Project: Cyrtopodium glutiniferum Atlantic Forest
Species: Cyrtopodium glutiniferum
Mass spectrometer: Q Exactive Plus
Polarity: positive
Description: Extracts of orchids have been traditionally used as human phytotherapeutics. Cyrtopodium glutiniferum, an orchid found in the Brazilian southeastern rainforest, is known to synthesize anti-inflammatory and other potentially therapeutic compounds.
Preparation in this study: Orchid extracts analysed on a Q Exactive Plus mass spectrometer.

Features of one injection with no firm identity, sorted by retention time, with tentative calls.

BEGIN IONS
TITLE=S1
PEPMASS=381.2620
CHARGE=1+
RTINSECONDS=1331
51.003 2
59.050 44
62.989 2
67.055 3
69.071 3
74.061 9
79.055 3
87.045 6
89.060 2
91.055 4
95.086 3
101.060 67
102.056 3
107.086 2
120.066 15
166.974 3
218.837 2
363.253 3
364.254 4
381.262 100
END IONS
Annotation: Low-mass fragments fit 120.066 C4H10NO3+, 101.060 C5H9O2+, 91.055 C7H7+, 87.045 C4H7O2+, 74.061 C3H8NO+. No confident formula. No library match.

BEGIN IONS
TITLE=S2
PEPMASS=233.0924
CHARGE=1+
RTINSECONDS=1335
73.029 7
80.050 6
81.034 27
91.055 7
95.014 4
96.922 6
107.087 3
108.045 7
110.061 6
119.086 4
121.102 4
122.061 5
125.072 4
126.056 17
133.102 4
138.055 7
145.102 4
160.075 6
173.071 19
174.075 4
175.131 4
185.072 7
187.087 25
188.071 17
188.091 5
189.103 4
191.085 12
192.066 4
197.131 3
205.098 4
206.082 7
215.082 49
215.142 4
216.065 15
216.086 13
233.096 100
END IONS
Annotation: Precursor loses H2O to 215.082, CH3NO to 188.071, CH2O2 to 187.087, C2H4O2 to 173.071. Low-mass fragments fit 173.071 C10H9N2O+, 145.102 C11H13+, 133.102 C10H13+, 126.056 C6H8NO2+, 125.072 C6H9N2O+, 122.061 C7H8NO+, 121.102 C9H13+, 119.086 C9H11+, 110.061 C6H8NO+, 108.045 C6H6NO+, 95.014 C5H3O2+, 91.055 C7H7+, 81.034 C5H5O+, 80.050 C5H6N+. No confident formula. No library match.

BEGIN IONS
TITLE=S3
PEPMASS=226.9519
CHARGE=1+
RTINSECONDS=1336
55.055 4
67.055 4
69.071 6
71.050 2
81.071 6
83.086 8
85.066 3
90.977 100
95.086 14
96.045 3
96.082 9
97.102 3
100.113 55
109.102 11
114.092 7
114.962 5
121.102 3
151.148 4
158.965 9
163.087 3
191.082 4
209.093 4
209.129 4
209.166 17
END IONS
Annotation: Probably not a sample metabolite as such: salt cluster ion, C3H3O6Na4+. Confidence 0.97.

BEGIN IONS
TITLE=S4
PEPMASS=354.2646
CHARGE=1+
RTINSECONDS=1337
55.055 4
57.034 2
59.050 21 C3H7O+
67.055 11 C5H7+
69.071 8 C5H9+
71.086 16 C5H11+
76.040 18 C2H6NO2+
81.071 17 C6H9+
83.086 14 C6H11+
86.098 2
87.045 12 C4H7O2+
91.055 3
93.071 9 C7H9+
95.086 12 C7H11+
97.102 4
99.081 13 C6H11O+
103.076 100 C5H11O2+
104.079 3
107.086 3
109.102 4
111.081 5 C7H11O+
119.086 3
121.086 3
121.102 4
135.117 3
147.077 2
147.117 12 C11H15+
153.128 2
165.128 2
175.098 19 C8H15O4+
175.133 8 C9H19O3+
261.224 4
279.232 21
280.236 4
336.255 2
354.264 31 precursor
END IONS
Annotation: A weak lead: FA 18:2;O amide of glycine, C20H35NO4, [M+H]+. Confidence 0.80.

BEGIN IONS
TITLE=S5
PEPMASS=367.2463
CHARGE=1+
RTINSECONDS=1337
59.050 4 C3H7O+
67.055 2 C5H7+
69.071 2 C5H9+
79.055 2 C6H7+
81.071 3 C6H9+
83.050 2 C5H7O+
90.055 2
93.070 3 C7H9+
95.086 8 C7H11+
97.065 3 C6H9O+
98.984 3
101.061 2 C5H9O2+
109.101 2 C8H13+
151.113 2 C10H15O+
260.713 2
292.936 2
349.237 8 C19H34NaO4+ loss of H2O
350.237 2
367.247 100 precursor
END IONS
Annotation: Tentatively bempedoic acid, CC(C)(CCCCCC(O)CCCCCC(C)(C)C(=O)O)C(=O)O or a related isomer (C19H36O5, [M+Na]+). Confidence 0.62.
Ranked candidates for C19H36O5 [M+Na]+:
bempedoic acid, CC(C)(CCCCCC(O)CCCCCC(C)(C)C(=O)O)C(=O)O 62%
10-hydroxynonadecanedioic acid, O=C(O)CCCCCCCCC(O)CCCCCCCCC(=O)O 8%
9-hydroxynonadecanedioic acid, O=C(O)CCCCCCCCCC(O)CCCCCCCC(=O)O 3%
not listed 27%

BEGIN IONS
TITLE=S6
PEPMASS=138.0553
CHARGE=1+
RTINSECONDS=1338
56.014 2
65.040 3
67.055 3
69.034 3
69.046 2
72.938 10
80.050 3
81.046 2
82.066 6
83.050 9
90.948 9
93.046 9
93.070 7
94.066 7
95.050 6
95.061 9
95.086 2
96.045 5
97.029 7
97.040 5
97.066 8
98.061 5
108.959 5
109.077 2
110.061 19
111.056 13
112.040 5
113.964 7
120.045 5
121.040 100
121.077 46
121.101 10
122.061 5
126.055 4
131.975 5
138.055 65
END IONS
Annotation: Best ion formula, uncertain: C7H8NO2+. Much of the strong signal is not assigned to this ion.

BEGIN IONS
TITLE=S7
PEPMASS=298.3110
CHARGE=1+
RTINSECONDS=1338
55.055 3
57.071 18 C4H9+
60.082 19 C3H10N+
67.055 14 C5H7+
69.071 12 C5H9+
71.050 23 C4H7O+
71.086 11 C5H11+
81.071 18 C6H9+
83.086 11 C6H11+
85.065 3
85.102 6 C6H13+
93.071 2
95.086 23 C7H11+
97.102 7 C7H13+
100.076 2
109.102 15 C8H13+
119.086 6
123.117 8 C9H15+
130.939 10
162.998 3
187.002 8
239.238 100 C16H31O+ loss of C3H9N
240.241 20
268.264 2
298.311 83 precursor
END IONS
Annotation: Likely formula C19H40NO ([M]+, ion C19H40NO+). Confidence 0.74.
Ranked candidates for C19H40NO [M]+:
CCCCCCCCCCCCC(=O)CCC[N+](C)(C)C (in silico) 15%
trimethyl(5-oxohexadecyl)azanium, CCCCCCCCCCCC(=O)CCCC[N+](C)(C)C 5%
not listed 80%

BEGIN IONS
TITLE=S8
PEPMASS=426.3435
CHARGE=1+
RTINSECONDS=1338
57.035 3
57.071 10 C4H9+
69.071 9 C5H9+
70.906 4
71.086 34 C5H11+
71.963 3
73.066 4
85.102 25 C6H13+
89.060 95 C4H9O2+
95.086 6 C7H11+
96.922 4
107.070 4 C4H11O3+
109.101 4 C8H13+
130.999 3
133.087 29 C6H13O3+
177.113 8 C8H17O4+
215.200 7
283.175 22
358.150 8
359.147 21
366.345 4
409.317 100 C21H45O7+ loss of NH3
410.318 24
426.341 7 precursor
END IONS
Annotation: [M+NH4]+ of C21H44O7; best candidate, uncertain: CCCCCCCCCOCCOCCOCCOCCOCCOCCO. Class: Organooxygen compounds. Confidence 0.59.
Ranked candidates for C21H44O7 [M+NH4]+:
CCCCCCCCCOCCOCCOCCOCCOCCOCCO 59%
not listed 41%

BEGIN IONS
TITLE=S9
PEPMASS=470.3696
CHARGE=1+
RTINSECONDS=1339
55.055 4
57.071 16 C4H9+
61.925 4
69.070 4
71.086 42 C5H11+
76.969 4
79.113 3
81.006 4
85.102 10 C6H13+
87.045 7 C4H7O2+
89.060 100 C4H9O2+
89.882 4
90.063 4
95.086 4 C7H11+
117.091 4 C6H13O2+
133.086 39 C6H13O3+
170.070 5
173.029 4 C3H9O8+
177.113 6 C8H17O4+
259.227 8
320.102 5
327.202 19
329.274 5
384.444 5
453.343 68 C23H49O8+ loss of NH3
454.345 21
470.367 22 precursor
END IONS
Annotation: Tentatively CCCCCCCCCOCCOCCOCCOCCOCCOCCOCCO or a related isomer (C23H48O8, [M+NH4]+). Class: Organooxygen compounds. Confidence 0.52.
Ranked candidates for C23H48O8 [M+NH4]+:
CCCCCCCCCOCCOCCOCCOCCOCCOCCOCCO 39%
not listed 61%

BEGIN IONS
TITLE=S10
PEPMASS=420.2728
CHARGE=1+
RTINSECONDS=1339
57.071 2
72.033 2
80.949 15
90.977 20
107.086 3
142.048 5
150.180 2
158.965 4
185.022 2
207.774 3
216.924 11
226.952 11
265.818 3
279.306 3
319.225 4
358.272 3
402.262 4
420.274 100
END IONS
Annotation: Likely formula C22H39NO5 ([M+Na]+, ion C22H39NNaO5+).

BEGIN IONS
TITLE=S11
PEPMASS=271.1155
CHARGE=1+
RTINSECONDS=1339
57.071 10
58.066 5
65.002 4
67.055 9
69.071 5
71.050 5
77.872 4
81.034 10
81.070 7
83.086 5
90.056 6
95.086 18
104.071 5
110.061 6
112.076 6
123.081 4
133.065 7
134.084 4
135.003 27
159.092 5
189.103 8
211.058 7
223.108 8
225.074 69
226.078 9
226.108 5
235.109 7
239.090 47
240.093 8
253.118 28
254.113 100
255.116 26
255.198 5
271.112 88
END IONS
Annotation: Precursor loses CH4O to 239.090, C2H6O to 225.074. Candidate ion formulas, none certain: C17H19OS+, score 0.50. If C17H19OS+: fragment formulas: 239.090 C16H15S+, 225.074 C15H13S+, 211.058 C14H11S+, 133.065 C9H9O+, 123.081 C8H11O+, 95.086 C7H11+, 83.086 C6H11+, 81.070 C6H9+, 81.034 C5H5O+, 71.050 C4H7O+, 69.071 C5H9+, 67.055 C5H7+, 65.002 C4HO+, 57.071 C4H9+. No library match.

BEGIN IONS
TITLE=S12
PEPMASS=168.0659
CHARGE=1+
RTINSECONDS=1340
80.050 8 C5H6N+ loss of C3H4O3
81.034 5 C5H5O+ loss of C3H5NO2
81.070 10 C6H9+ loss of C2HNO3
95.061 10
98.061 9 C5H8NO+ loss of C3H2O2
99.045 5 C5H7O2+ loss of C3H3NO
107.061 4
108.045 14 C6H6NO+ loss of C2H4O2
109.029 10 C6H5O2+ loss of C2H5NO
109.065 11 C7H9O+ loss of CHNO2
109.077 29
110.060 10 C6H8NO+ loss of C2H2O2
111.044 4 C6H7O2+ loss of C2H3NO
121.076 4
122.061 20 C7H8NO+ loss of CH2O2
123.056 11
123.081 9
123.092 17
123.118 5
124.040 15 C6H6NO2+ loss of C2H4O
125.048 5
126.056 48 C6H8NO2+ loss of C2H2O
127.040 55 C6H7O3+ loss of C2H3N
127.059 15
128.071 11
133.076 12
139.087 9
140.071 18 C7H10NO2+ loss of CO
141.055 4 C7H9O3+ loss of HCN
141.071 17
150.056 20 C8H8NO2+ loss of H2O
150.075 4
150.092 9
151.087 73
154.078 11
168.066 100 precursor
END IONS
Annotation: The ion is C8H10NO3+. Confidence 1.00.

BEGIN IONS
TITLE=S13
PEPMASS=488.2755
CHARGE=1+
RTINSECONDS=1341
55.055 4 C4H7+
57.034 2
57.071 4 C4H9+
67.055 8 C5H7+
69.071 17 C5H9+
71.086 2
73.029 5 C3H5O2+
80.949 9
81.071 17 C6H9+
83.086 15 C6H11+
85.065 3 C5H9O+
89.060 2
90.977 10
93.071 5 C7H9+
95.086 13 C7H11+
97.066 2
97.102 5 C7H13+
104.107 3 C5H14NO+
107.086 3 C8H11+
109.102 5 C8H13+
120.967 62
121.102 11 C9H13+
135.117 4 C10H15+
158.965 2
164.009 36 C2H8NNaO4P+
195.004 3 C3H9NaO6P+
216.923 3
325.275 46 C20H37O3+
326.277 12
331.941 2
372.045 2
445.235 29 C20H39NaO7P+ loss of C2H5N
446.238 5
488.275 100 precursor
END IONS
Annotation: The ion is C22H44NNaO7P+. Class: Glycerophospholipids. Confidence 0.99.

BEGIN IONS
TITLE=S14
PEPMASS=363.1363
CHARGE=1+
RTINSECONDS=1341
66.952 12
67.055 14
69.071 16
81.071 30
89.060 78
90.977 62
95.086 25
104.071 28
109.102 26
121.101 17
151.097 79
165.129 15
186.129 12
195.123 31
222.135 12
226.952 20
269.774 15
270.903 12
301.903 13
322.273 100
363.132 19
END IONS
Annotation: Low-mass fragments fit 109.102 C8H13+, 104.071 C4H10NO2+, 95.086 C7H11+, 89.060 C4H9O2+, 81.071 C6H9+, 69.071 C5H9+. Often a marker: 89.060 (polyethylene glycol unit); isomers are possible. No confident formula. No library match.

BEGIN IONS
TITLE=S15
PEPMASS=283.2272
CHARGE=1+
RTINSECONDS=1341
55.055 11 C4H7+
57.071 10 C4H9+
60.045 19
60.082 10
67.055 19 C5H7+
69.071 23 C5H9+
71.086 5 C5H11+
73.029 6 C3H5O2+
81.070 25 C6H9+
83.086 6 C6H11+
89.061 99
93.070 5 C7H9+
95.086 43 C7H11+
97.065 6 C6H9O+
97.101 9 C7H13+
107.071 5 C4H11O3+
107.086 11 C8H11+
109.102 30 C8H13+
111.082 5 C7H11O+
114.962 100
119.086 5 C9H11+
121.102 20 C9H13+
123.081 7 C8H11O+
123.117 7 C9H15+
133.086 51
135.117 8 C10H15+
147.044 11
149.133 9 C11H17+
171.024 27
177.113 5
184.980 5
239.149 11
242.285 31
243.178 5
265.217 33
283.226 25 precursor
END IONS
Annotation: Likely formula C17H30O3 ([M+H]+, ion C17H31O3+). Confidence 0.85.
